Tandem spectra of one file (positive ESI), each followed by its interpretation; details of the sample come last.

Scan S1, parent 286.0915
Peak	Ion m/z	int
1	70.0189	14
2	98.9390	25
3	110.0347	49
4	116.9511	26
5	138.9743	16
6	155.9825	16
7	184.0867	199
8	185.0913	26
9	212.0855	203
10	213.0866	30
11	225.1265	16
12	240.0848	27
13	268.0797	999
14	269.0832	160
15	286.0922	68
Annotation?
Formula candidates: C16H16NO2S+ (score 0.14, explains 42%). Precursor loses H2O to 268.0797. RT = 245 s

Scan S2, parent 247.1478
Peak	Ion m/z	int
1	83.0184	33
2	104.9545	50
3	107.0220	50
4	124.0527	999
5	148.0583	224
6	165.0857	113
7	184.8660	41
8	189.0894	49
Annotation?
Formula candidates: C11H23N2O2S+ (score 0.10, explains 35%). RT = 473 s

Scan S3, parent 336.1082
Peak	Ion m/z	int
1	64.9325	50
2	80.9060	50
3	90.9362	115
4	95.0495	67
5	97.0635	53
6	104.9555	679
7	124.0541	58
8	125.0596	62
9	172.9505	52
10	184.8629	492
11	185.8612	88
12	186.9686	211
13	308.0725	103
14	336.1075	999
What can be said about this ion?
Low-mass fragments fit 125.0596 C7H9O2+, 95.0495 C6H7O+. RT = 408 s

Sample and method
MS platform: impact HD
Study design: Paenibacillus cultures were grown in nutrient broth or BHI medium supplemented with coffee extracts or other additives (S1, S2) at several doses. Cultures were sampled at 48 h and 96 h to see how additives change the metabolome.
Run details: run type: pooled QC
Dataset: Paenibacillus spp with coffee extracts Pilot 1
Keywords: Paenibacillus, Coffee
Repository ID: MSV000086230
